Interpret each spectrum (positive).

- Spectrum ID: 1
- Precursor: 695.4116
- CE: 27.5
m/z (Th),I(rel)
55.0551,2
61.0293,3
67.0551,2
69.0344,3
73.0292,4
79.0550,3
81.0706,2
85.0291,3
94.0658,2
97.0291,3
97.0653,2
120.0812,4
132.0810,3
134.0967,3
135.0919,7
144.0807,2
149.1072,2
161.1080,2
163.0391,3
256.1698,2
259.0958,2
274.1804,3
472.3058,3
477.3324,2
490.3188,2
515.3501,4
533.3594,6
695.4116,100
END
Precursor loses C6H10O5 to 533.3594, C6H12O6 to 515.3501. By mass alone: 161.1080 C10H13N2+, 144.0807 C10H10N+, 135.0919 C8H11N2+, 134.0967 C9H12N+, 132.0810 C9H10N+, 120.0812 C8H10N+, 97.0653 C6H9O+, 97.0291 C5H5O2+, 94.0658 C6H8N+, 85.0291 C4H5O2+. Possible markers: 120.0812 (phenylalanine immonium). Formula candidates: C36H59N2O11+ (76% of fragment height).

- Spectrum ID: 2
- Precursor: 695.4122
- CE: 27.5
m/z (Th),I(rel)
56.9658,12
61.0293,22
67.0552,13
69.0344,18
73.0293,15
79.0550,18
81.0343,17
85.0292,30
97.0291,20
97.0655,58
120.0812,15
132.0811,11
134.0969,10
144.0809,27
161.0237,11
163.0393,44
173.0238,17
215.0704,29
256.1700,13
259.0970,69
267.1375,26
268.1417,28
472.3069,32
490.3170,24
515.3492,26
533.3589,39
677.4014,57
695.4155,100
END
Precursor loses H2O to 677.4014, C6H10O5 to 533.3589, C6H12O6 to 515.3492. By mass alone: 144.0809 C10H10N+, 134.0969 C9H12N+, 132.0811 C9H10N+, 120.0812 C8H10N+, 97.0655 C6H9O+, 97.0291 C5H5O2+. Possible markers: 120.0812 (phenylalanine immonium).

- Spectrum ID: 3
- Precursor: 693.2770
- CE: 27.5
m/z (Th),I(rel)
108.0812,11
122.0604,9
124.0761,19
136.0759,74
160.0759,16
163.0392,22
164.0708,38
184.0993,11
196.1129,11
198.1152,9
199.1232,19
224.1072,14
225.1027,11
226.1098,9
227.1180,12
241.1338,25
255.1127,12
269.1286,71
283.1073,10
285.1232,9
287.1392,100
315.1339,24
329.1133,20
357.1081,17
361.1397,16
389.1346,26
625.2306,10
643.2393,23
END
Ion C35H41N4O11+, likely [M+H]+ of C35H40N4O11; structure open. (p = 0.80).
Annotated peaks: 108.0812 = C7H10N+; 122.0604 = C7H8NO+; 124.0761 = C7H10NO+; 136.0759 = C8H10NO+; 160.0759 = C10H10NO+; 163.0392 = C9H7O3+; 164.0708 = C9H10NO2+; 184.0993 = C12H12N2+•; 196.1129 = C14H14N+; 199.1232 = C13H15N2+; 224.1072 = C15H14NO+; 225.1027 = C14H13N2O+; 227.1180 = C14H15N2O+; 241.1338 = C15H17N2O+; 255.1127 = C15H15N2O2+; 269.1286 = C16H17N2O2+; 285.1232 = C16H17N2O3+; 287.1392 = C16H19N2O3+; 315.1339 = C17H19N2O4+; 329.1133 = C17H17N2O5+; 357.1081 = C18H17N2O6+; 361.1397 = C18H21N2O6+; 389.1346 = C19H21N2O7+; 625.2306 = C34H33N4O8+ loss of CH8O3

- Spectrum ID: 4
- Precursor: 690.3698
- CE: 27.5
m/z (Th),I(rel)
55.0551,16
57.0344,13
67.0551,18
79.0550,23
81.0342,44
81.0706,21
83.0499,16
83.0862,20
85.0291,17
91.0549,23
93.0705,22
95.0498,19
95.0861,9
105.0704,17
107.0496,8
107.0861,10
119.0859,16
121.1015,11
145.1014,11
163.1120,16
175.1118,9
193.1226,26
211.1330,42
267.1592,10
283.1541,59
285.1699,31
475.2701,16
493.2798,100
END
A weak lead: MGDG 24:5;O4, C33H52O14, [M+NH4]+. (p = 0.52).
Annotated peaks: 55.0551 = C4H7+; 57.0344 = C3H5O+; 67.0551 = C5H7+; 79.0550 = C6H7+; 81.0342 = C5H5O+; 81.0706 = C6H9+; 83.0499 = C5H7O+; 83.0862 = C6H11+; 85.0291 = C4H5O2+; 91.0549 = C7H7+; 93.0705 = C7H9+; 95.0498 = C6H7O+; 95.0861 = C7H11+; 105.0704 = C8H9+; 107.0496 = C7H7O+; 107.0861 = C8H11+; 119.0859 = C9H11+; 121.1015 = C9H13+; 145.1014 = C11H13+; 163.1120 = C11H15O+; 175.1118 = C12H15O+; 193.1226 = C12H17O2+; 211.1330 = C12H19O3+; 267.1592 = C15H23O4+; 283.1541 = C15H23O5+; 285.1699 = C15H25O5+; 493.2798 = C27H41O8+ loss of C6H15NO6

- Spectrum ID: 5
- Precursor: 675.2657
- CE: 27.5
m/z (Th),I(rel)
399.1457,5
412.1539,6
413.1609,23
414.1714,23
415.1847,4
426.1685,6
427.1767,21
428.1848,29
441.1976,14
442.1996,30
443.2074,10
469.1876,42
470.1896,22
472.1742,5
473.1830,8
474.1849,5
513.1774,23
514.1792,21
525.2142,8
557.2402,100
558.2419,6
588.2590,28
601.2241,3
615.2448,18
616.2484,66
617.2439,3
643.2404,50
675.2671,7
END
Precursor loses CH4O to 643.2404, C2H4O2 to 615.2448.

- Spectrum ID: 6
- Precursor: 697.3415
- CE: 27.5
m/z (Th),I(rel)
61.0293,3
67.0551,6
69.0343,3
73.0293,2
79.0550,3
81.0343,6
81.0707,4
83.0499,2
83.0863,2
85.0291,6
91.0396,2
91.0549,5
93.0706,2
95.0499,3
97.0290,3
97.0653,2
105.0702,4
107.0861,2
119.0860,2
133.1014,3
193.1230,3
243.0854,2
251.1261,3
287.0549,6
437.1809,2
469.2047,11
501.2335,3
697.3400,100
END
A weak lead: MGDG 24:4;O4, C33H54O14, [M+Na]+. (p = 0.51).
Annotated peaks: 61.0293 = C2H5O2+; 67.0551 = C5H7+; 69.0343 = C4H5O+; 73.0293 = C3H5O2+; 79.0550 = C6H7+; 81.0343 = C5H5O+; 81.0707 = C6H9+; 83.0499 = C5H7O+; 83.0863 = C6H11+; 85.0291 = C4H5O2+; 91.0396 = C3H7O3+; 91.0549 = C7H7+; 93.0706 = C7H9+; 95.0499 = C6H7O+; 97.0290 = C5H5O2+; 97.0653 = C6H9O+; 105.0702 = C8H9+; 107.0861 = C8H11+; 119.0860 = C9H11+; 133.1014 = C10H13+; 193.1230 = C12H17O2+; 243.0854 = C9H16NaO6+; 251.1261 = C12H20NaO4+; 287.0549 = C15H11O6+; 437.1809 = C22H29O9+; 469.2047 = C21H34NaO10+; 501.2335 = C24H37O11+ loss of C9H17NaO3; 697.3400 = precursor

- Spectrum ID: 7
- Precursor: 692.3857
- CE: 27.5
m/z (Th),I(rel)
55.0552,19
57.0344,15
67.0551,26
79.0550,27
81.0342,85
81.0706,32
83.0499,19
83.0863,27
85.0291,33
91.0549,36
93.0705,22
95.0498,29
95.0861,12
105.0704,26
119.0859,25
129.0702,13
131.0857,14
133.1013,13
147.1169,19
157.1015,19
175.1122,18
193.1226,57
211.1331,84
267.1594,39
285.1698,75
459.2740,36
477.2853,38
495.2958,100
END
A weak lead: MGDG 24:4;O4, C33H54O14, [M+NH4]+. (p = 0.56).
Annotated peaks: 55.0552 = C4H7+; 57.0344 = C3H5O+; 67.0551 = C5H7+; 79.0550 = C6H7+; 81.0342 = C5H5O+; 81.0706 = C6H9+; 83.0499 = C5H7O+; 83.0863 = C6H11+; 85.0291 = C4H5O2+; 91.0549 = C7H7+; 93.0705 = C7H9+; 95.0498 = C6H7O+; 95.0861 = C7H11+; 105.0704 = C8H9+; 119.0859 = C9H11+; 129.0702 = C10H9+; 131.0857 = C10H11+; 133.1013 = C10H13+; 147.1169 = C11H15+; 157.1015 = C12H13+; 175.1122 = C12H15O+; 193.1226 = C12H17O2+; 211.1331 = C12H19O3+; 267.1594 = C15H23O4+; 285.1698 = C15H25O5+; 495.2958 = C27H43O8+ loss of C6H15NO6

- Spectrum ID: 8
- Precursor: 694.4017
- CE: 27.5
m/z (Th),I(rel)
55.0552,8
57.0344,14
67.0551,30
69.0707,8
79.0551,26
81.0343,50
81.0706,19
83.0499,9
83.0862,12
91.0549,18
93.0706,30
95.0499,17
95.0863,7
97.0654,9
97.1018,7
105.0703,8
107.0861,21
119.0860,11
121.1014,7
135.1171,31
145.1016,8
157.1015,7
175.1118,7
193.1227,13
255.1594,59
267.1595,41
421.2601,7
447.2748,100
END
Ion C33H60NO14+, likely [M+NH4]+ of C33H56O14; structure open. (p = 0.95).
Annotated peaks: 55.0552 = C4H7+; 57.0344 = C3H5O+; 67.0551 = C5H7+; 69.0707 = C5H9+; 79.0551 = C6H7+; 81.0343 = C5H5O+; 81.0706 = C6H9+; 83.0499 = C5H7O+; 83.0862 = C6H11+; 91.0549 = C7H7+; 93.0706 = C7H9+; 95.0499 = C6H7O+; 95.0863 = C7H11+; 97.0654 = C6H9O+; 97.1018 = C7H13+; 105.0703 = C8H9+; 107.0861 = C8H11+; 119.0860 = C9H11+; 121.1014 = C9H13+; 135.1171 = C10H15+; 145.1016 = C11H13+; 157.1015 = C12H13+; 175.1118 = C12H15O+; 193.1227 = C12H17O2+; 255.1594 = C14H23O4+; 267.1595 = C15H23O4+

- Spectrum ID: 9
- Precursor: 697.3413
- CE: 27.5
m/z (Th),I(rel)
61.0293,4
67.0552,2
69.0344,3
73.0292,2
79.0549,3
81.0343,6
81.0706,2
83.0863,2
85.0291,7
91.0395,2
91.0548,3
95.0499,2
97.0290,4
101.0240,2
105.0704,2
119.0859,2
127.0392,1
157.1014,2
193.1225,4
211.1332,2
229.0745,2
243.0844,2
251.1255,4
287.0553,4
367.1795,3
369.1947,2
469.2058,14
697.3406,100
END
A weak lead: MGDG 24:4;O4, C33H54O14, [M+Na]+. (p = 0.51).
Annotated peaks: 61.0293 = C2H5O2+; 67.0552 = C5H7+; 69.0344 = C4H5O+; 73.0292 = C3H5O2+; 79.0549 = C6H7+; 81.0343 = C5H5O+; 81.0706 = C6H9+; 83.0863 = C6H11+; 85.0291 = C4H5O2+; 91.0395 = C3H7O3+; 91.0548 = C7H7+; 95.0499 = C6H7O+; 97.0290 = C5H5O2+; 101.0240 = C4H5O3+; 105.0704 = C8H9+; 119.0859 = C9H11+; 127.0392 = C6H7O3+; 157.1014 = C12H13+; 193.1225 = C12H17O2+; 211.1332 = C12H19O3+; 243.0844 = C9H16NaO6+; 251.1255 = C12H20NaO4+; 287.0553 = C15H11O6+; 469.2058 = C21H34NaO10+; 697.3406 = precursor

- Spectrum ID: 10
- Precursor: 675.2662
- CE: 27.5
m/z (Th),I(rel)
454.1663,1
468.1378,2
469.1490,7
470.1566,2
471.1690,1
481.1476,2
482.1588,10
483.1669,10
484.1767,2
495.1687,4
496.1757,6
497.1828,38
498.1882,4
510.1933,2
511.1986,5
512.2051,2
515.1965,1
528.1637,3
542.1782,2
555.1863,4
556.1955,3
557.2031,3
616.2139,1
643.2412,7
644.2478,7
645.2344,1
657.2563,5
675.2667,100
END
Precursor loses H2O to 657.2563, CH4O to 643.2412. Formula candidates: C33H41F2N4O7S+ (100% of fragment height); C35H39N4O10+ (97% of fragment height). Top candidate: [M+H]+ of C33H40F2N4O7S. Under C33H41F2N4O7S+: fragment formulas: 657.2563 C33H39F2N4O6S+, 643.2412 C32H37F2N4O6S+, 468.1378 C24H20F2N3O5+.

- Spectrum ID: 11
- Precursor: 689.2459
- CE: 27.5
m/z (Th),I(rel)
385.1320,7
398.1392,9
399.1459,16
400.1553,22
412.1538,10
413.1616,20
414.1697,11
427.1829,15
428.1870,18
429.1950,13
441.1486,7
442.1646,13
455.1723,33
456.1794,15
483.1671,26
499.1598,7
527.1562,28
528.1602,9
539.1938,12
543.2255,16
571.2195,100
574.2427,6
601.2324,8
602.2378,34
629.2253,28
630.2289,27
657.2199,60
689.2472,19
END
Precursor loses CH4O to 657.2199, C2H4O2 to 629.2253. Formula candidates: C35H37N4O11+ (95% of fragment height).

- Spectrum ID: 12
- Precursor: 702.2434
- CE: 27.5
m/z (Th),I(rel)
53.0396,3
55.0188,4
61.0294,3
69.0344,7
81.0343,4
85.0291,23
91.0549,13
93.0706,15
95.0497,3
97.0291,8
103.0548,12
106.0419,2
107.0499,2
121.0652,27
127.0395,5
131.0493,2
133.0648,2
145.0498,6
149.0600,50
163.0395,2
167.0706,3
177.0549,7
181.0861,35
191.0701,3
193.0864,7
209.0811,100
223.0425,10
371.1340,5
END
Formula candidates: C25H45NNaO20+ (79% of fragment height). Top candidate: [M+Na]+ of C25H45NO20. Under C25H45NNaO20+: fragment formulas: 371.1340 C17H23O9+, 223.0425 C5H12NaO8+, 209.0811 C11H13O4+, 193.0864 C11H13O3+, 181.0861 C10H13O3+, 177.0549 C10H9O3+, 149.0600 C9H9O2+, 145.0498 C6H9O4+, 127.0395 C6H7O3+, 121.0652 C8H9O+, 103.0548 C8H7+, 97.0291 C5H5O2+, 93.0706 C7H9+, 91.0549 C7H7+, 85.0291 C4H5O2+, 69.0344 C4H5O+.

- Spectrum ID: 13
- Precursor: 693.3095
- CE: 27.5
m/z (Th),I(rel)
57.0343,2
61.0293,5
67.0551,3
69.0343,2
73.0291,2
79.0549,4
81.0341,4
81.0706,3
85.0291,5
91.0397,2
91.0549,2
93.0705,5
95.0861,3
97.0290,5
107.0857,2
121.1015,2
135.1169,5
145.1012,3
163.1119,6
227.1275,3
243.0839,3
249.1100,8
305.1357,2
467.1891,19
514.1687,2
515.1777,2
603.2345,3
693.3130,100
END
By mass alone: 163.1119 C11H15O+, 145.1012 C11H13+, 135.1169 C10H15+, 121.1015 C9H13+, 107.0857 C8H11+, 97.0290 C5H5O2+, 95.0861 C7H11+, 93.0705 C7H9+, 91.0549 C7H7+, 85.0291 C4H5O2+, 81.0341 C5H5O+, 79.0549 C6H7+.

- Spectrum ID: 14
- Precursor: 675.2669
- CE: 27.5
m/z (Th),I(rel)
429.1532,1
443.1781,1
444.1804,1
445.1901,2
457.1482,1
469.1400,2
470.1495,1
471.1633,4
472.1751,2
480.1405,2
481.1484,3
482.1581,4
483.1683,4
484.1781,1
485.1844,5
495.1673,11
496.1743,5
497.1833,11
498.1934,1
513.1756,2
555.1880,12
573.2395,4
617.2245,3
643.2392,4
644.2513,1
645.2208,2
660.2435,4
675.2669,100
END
No annotation.

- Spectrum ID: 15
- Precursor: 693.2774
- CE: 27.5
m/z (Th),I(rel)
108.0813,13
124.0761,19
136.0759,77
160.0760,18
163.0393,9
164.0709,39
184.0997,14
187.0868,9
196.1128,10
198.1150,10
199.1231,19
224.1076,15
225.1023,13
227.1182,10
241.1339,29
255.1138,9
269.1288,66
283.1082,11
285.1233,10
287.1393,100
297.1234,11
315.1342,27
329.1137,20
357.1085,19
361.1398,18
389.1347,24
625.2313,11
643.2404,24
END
Ion C35H41N4O11+, likely [M+H]+ of C35H40N4O11; structure open. (p = 0.80).
Annotated peaks: 108.0813 = C7H10N+; 124.0761 = C7H10NO+; 136.0759 = C8H10NO+; 160.0760 = C10H10NO+; 163.0393 = C9H7O3+; 164.0709 = C9H10NO2+; 184.0997 = C12H12N2+•; 187.0868 = C11H11N2O+; 196.1128 = C14H14N+; 198.1150 = C13H14N2+•; 199.1231 = C13H15N2+; 224.1076 = C15H14NO+; 225.1023 = C14H13N2O+; 227.1182 = C14H15N2O+; 241.1339 = C15H17N2O+; 255.1138 = C15H15N2O2+; 269.1288 = C16H17N2O2+; 283.1082 = C16H15N2O3+; 285.1233 = C16H17N2O3+; 287.1393 = C16H19N2O3+; 297.1234 = C17H17N2O3+; 315.1342 = C17H19N2O4+; 329.1137 = C17H17N2O5+; 357.1085 = C18H17N2O6+; 361.1398 = C18H21N2O6+; 389.1347 = C19H21N2O7+; 625.2313 = C34H33N4O8+ loss of CH8O3; 643.2404 = C34H35N4O9+ loss of CH6O2

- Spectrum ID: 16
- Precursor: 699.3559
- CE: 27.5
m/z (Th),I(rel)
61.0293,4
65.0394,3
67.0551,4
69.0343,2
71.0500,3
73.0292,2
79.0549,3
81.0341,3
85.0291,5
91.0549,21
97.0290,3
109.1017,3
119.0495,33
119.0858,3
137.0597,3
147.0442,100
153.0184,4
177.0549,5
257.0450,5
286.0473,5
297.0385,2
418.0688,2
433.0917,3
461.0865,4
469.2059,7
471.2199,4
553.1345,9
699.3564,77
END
By mass alone: 91.0549 C7H7+. Possible markers: 91.0549 (benzyl or tropylium). Formula candidates: C33H56NaO14+ (81% of fragment height).

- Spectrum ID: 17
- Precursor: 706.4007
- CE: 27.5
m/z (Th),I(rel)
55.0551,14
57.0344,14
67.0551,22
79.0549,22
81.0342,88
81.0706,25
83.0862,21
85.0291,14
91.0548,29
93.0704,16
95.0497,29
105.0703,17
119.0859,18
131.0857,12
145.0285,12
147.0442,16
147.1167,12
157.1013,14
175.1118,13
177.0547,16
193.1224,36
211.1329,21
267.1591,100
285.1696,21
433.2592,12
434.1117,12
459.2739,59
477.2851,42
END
Ion C34H60NO14+, likely [M+NH4]+ of C34H56O14; structure open. (p = 0.78).
Annotated peaks: 55.0551 = C4H7+; 57.0344 = C3H5O+; 67.0551 = C5H7+; 79.0549 = C6H7+; 81.0342 = C5H5O+; 81.0706 = C6H9+; 83.0862 = C6H11+; 85.0291 = C4H5O2+; 91.0548 = C7H7+; 93.0704 = C7H9+; 95.0497 = C6H7O+; 105.0703 = C8H9+; 119.0859 = C9H11+; 131.0857 = C10H11+; 145.0285 = C9H5O2+; 147.0442 = C9H7O2+; 147.1167 = C11H15+; 157.1013 = C12H13+; 175.1118 = C12H15O+; 177.0547 = C10H9O3+; 193.1224 = C12H17O2+; 211.1329 = C12H19O3+; 267.1591 = C15H23O4+; 285.1696 = C15H25O5+

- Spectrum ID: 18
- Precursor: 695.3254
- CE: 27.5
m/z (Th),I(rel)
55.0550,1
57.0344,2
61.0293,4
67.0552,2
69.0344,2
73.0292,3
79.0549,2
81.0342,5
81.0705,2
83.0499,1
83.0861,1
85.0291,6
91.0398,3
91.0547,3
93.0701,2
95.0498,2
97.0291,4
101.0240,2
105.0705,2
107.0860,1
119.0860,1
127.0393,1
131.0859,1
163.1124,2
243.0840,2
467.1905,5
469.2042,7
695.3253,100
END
Best ion formula, uncertain: C33H52NaO14+. (p = 0.56).
Annotated peaks: 55.0550 = C4H7+; 57.0344 = C3H5O+; 61.0293 = C2H5O2+; 67.0552 = C5H7+; 69.0344 = C4H5O+; 73.0292 = C3H5O2+; 79.0549 = C6H7+; 81.0342 = C5H5O+; 81.0705 = C6H9+; 83.0499 = C5H7O+; 83.0861 = C6H11+; 85.0291 = C4H5O2+; 91.0398 = C3H7O3+; 91.0547 = C7H7+; 93.0701 = C7H9+; 95.0498 = C6H7O+; 97.0291 = C5H5O2+; 101.0240 = C4H5O3+; 105.0705 = C8H9+; 107.0860 = C8H11+; 119.0860 = C9H11+; 127.0393 = C6H7O3+; 131.0859 = C10H11+; 163.1124 = C11H15O+; 243.0840 = C9H16NaO6+; 467.1905 = C21H32NaO10+; 469.2042 = C21H34NaO10+; 695.3253 = precursor

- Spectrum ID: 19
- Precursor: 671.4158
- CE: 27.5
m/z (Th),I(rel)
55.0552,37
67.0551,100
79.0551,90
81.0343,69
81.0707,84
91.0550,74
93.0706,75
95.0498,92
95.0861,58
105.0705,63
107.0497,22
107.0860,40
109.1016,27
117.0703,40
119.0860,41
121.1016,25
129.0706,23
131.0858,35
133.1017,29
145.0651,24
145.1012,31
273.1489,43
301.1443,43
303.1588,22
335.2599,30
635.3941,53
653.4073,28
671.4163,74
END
Precursor loses H2O to 653.4073. By mass alone: 145.1012 C11H13+, 133.1017 C10H13+, 131.0858 C10H11+, 129.0706 C10H9+, 121.1016 C9H13+, 119.0860 C9H11+, 117.0703 C9H9+, 109.1016 C8H13+, 107.0860 C8H11+, 107.0497 C7H7O+, 105.0705 C8H9+, 95.0861 C7H11+, 95.0498 C6H7O+, 93.0706 C7H9+.

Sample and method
Species named by the depositors: Juncus setchuensis
Mass spectrometer: Q Exactive
Title: Reference metabolome of Juncus setchuensis, several tissues, redundant spectra removed
